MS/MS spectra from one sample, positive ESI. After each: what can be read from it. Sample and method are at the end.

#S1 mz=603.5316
major (30-100%): 95.085 [C7H11+] 109.101 [C8H13+] 121.101 [C9H13+] 135.116 [C10H15+] 97.101 [C7H13+] 264.268 | moderate (5-30%): 93.070 [C7H9+] 149.132 [C11H17+] 107.085 [C8H11+] 265.269
What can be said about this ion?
Likely formula C39H72O5 ([M+H-H2O]+, ion C39H71O4+). Likely class: Glycerolipids. A better scan would help confirm this. Eluted at 61.3 min.

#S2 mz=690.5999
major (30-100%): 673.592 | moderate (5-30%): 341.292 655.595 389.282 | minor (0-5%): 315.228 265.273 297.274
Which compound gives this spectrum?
Best ion formula, uncertain: C43H80NO5+. Much of the strong signal is not assigned to this ion. Eluted at 63.0 min.

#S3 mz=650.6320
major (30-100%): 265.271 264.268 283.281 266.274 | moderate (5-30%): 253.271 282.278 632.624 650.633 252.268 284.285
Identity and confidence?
Best ion formula, uncertain: C42H82NO3+. The selected precursor is its M+2 isotope peak. Eluted at 62.8 min.

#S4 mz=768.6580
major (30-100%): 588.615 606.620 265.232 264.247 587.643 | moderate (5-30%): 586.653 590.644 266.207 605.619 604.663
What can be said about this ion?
Best ion formula, uncertain: C46H88NO7+. The selected precursor is its M+2 isotope peak. Eluted at 61.0 min.

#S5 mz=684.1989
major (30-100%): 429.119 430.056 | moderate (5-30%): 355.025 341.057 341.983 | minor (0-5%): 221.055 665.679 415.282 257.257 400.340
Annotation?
Likely siloxane background ion. A better scan would help confirm this. Eluted at 61.0 min.

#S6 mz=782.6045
major (30-100%): 184.073 [C5H15NO4P+] 264.268 [C18H34N+] 391.320 [C25H43O3+] | moderate (5-30%): 602.586 [C40H76NO2+] 392.292 [C20H43NO4P+] 252.268 [C17H34N+] | minor (0-5%): 146.982 599.500 [C39H67O4+] 604.600 282.279
Best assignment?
Best ion formula, uncertain: C45H85NO7P+. Eluted at 61.2 min.

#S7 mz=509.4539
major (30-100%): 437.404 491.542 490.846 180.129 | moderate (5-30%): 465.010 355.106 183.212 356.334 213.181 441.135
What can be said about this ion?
Best ion formula, uncertain: C32H61O4+. A better scan would help confirm this. Much of the strong signal is not assigned to this ion. Eluted at 62.0 min.

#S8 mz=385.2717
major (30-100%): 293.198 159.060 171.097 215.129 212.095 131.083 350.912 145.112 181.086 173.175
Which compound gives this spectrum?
Ion formula C25H37O3+; adduct and structure open. A better scan would help confirm this. Much of the strong signal is not assigned to this ion. Eluted at 62.9 min.

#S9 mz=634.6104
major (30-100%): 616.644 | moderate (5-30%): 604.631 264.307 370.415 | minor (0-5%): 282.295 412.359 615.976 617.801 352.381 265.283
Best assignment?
Ion formula C41H80NO3+; adduct and structure open. A better scan would help confirm this. Much of the strong signal is not assigned to this ion. Eluted at 61.7 min.

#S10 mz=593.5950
major (30-100%): 310.310 [C20H40NO+] 327.336 [C20H43N2O+] | moderate (5-30%): 309.326 [C20H41N2+] | minor (0-5%): 593.598 [C38H77N2O2+ precursor]
What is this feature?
Likely CCCCCCCCCCCCCCCCCC(=O)NCCNC(=O)CCCCCCCCCCCCCCCCC or a close isomer (C38H76N2O2, [M+H]+). Likely class: Fatty Acyls. Eluted at 62.5 min.
Ranked candidates for C38H76N2O2 [M+H]+: 75% CCCCCCCCCCCCCCCCCC(=O)NCCNC(=O)CCCCCCCCCCCCCCCCC | 25% something else

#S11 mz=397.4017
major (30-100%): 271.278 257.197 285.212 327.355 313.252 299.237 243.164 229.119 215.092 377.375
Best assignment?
Best ion formula, uncertain: C26H53O2+. Much of the strong signal is not assigned to this ion. Eluted at 60.9 min.

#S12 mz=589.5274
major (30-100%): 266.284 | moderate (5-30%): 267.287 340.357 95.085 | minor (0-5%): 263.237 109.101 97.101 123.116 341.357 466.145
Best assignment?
Tentative formulas, best first: C37H69N2O3+ (score 0.79, explains 68%). Top candidate: [M+H]+ of C37H68N2O3. Assuming C37H69N2O3+: assigned ions: 340.357 C22H46NO+, 266.284 C18H36N+, 263.237 C18H31O+, 109.101 C8H13+, 95.085 C7H11+. Eluted at 61.8 min.

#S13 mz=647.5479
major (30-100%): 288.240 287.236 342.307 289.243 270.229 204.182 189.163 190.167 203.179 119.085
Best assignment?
Low-mass fragments fit 119.085 C9H11+. Eluted at 61.4 min.

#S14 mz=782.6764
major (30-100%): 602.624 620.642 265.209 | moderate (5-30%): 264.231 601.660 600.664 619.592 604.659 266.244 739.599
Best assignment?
A weak lead: HexCer 41:1;O2, C47H91NO8, [M+H-H2O]+. The selected precursor is its M+2 isotope peak. Eluted at 62.3 min.

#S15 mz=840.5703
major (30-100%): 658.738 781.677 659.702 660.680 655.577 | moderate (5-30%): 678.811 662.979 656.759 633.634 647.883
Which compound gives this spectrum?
Best ion formula, uncertain: C46H83NO10P+. Eluted at 63.0 min.

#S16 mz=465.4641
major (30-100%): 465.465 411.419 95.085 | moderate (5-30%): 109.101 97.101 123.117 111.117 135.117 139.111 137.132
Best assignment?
Tentative formulas, best first: C31H61O2+ (score 0.88, explains 100%). Assuming C31H61O2+: peaks explained: 411.419 C27H55O2+, 139.111 C9H15O+, 137.132 C10H17+, 135.117 C10H15+, 123.117 C9H15+, 111.117 C8H15+, 109.101 C8H13+, 97.101 C7H13+, 95.085 C7H11+. Eluted at 62.4 min.

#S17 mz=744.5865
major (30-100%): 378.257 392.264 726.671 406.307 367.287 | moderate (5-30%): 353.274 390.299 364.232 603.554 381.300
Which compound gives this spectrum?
Best ion formula, uncertain: C42H83NO7P+. A better scan would help confirm this. Eluted at 61.2 min.

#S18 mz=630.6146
major (30-100%): 264.268 [C18H34N+] | moderate (5-30%): 630.618 [C42H80NO2+ precursor] 265.272 | minor (0-5%): 408.383
What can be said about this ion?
Likely formula C42H81NO3 ([M+H-H2O]+, ion C42H80NO2+). Likely class: Sphingolipids. Eluted at 62.7 min.

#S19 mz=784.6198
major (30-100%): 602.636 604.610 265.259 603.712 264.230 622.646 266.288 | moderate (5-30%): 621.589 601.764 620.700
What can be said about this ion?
Ion formula C45H87NO7P+; adduct and structure open. A better scan would help confirm this. Eluted at 62.3 min.

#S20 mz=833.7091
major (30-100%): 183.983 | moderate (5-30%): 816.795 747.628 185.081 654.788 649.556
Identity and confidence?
Best ion formula, uncertain: C47H98N2O7P+. A better scan would help confirm this. Eluted at 61.2 min.

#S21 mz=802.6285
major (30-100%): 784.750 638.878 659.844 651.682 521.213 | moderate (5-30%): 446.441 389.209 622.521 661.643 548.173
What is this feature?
Best ion formula, uncertain: C45H89NO8P+. Eluted at 63.0 min.

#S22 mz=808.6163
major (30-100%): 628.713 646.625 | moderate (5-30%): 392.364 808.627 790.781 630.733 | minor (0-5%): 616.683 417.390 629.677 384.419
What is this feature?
Ion formula C47H87NO7P+; adduct and structure open. A better scan would help confirm this. Much of the strong signal is not assigned to this ion. Eluted at 61.4 min.

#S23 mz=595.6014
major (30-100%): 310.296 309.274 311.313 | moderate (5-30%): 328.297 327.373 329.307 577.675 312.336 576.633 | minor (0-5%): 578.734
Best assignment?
Best ion formula, uncertain: C38H77N2O2+. The selected precursor is its M+2 isotope peak. Eluted at 62.6 min.

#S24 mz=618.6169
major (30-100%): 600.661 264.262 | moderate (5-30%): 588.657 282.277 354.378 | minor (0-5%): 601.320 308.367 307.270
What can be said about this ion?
Ion formula C41H80NO2+; adduct and structure open. A better scan would help confirm this. Much of the strong signal is not assigned to this ion. Eluted at 62.2 min.

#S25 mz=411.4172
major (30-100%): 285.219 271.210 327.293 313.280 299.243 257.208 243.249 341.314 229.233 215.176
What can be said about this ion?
Best ion formula, uncertain: C27H55O2+. A better scan would help confirm this. Much of the strong signal is not assigned to this ion. Eluted at 62.4 min.

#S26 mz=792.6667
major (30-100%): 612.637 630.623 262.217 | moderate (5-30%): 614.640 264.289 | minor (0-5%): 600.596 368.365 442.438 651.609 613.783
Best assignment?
Ion formula C48H90NO7+; adduct and structure open. A better scan would help confirm this. Eluted at 61.6 min.

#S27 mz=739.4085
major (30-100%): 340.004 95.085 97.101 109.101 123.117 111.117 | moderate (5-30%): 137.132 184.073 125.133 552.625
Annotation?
Low-mass fragments fit 137.132 C10H17+, 125.133 C9H17+, 123.117 C9H15+, 111.117 C8H15+, 109.101 C8H13+, 97.101 C7H13+, 95.085 C7H11+. Eluted at 63.1 min.

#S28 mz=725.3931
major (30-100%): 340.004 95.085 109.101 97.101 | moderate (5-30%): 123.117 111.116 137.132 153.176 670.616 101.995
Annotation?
Low-mass fragments fit 137.132 C10H17+, 123.117 C9H15+, 111.116 C8H15+, 109.101 C8H13+, 97.101 C7H13+, 95.085 C7H11+. Eluted at 62.1 min.

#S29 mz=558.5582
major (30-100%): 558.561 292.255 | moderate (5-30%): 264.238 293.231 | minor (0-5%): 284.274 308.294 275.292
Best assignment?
Ion formula C38H72NO+; adduct and structure open. A better scan would help confirm this. Much of the strong signal is not assigned to this ion. Eluted at 61.3 min.

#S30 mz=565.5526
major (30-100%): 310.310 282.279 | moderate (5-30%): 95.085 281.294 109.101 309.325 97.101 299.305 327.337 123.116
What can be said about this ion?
Low-mass fragments fit 123.116 C9H15+, 109.101 C8H13+, 97.101 C7H13+, 95.085 C7H11+. Eluted at 61.2 min.

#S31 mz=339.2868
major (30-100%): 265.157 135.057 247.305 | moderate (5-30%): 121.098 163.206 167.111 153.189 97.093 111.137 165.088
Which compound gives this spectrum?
Ion formula C21H39O3+; adduct and structure open. A better scan would help confirm this. Much of the strong signal is not assigned to this ion. Eluted at 61.0 min.

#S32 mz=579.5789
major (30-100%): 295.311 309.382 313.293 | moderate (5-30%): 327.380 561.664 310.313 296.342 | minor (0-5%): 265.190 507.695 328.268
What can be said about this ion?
Best ion formula, uncertain: C37H75N2O2+. Eluted at 60.9 min.

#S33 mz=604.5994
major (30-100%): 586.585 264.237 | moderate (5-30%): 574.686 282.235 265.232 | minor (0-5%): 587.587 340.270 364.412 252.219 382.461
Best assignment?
Ion formula C40H78NO2+; adduct and structure open. A better scan would help confirm this. Eluted at 61.0 min.

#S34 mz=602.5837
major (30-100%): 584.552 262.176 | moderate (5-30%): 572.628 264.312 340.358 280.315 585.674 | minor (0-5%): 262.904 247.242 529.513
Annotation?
Ion formula C40H76NO2+; adduct and structure open. A better scan would help confirm this. Eluted at 62.0 min.

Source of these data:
Source: Mus musculus
Mass spectrometer: LTQ Orbitrap Velos
Treatment: mock (PBS)
Extract: MPLEx chloroform/methanol, lipid phase
Time: 2 days
Method: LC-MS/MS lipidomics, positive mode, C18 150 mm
Material: brain cortex
Strain: C57BL/6J
Dataset: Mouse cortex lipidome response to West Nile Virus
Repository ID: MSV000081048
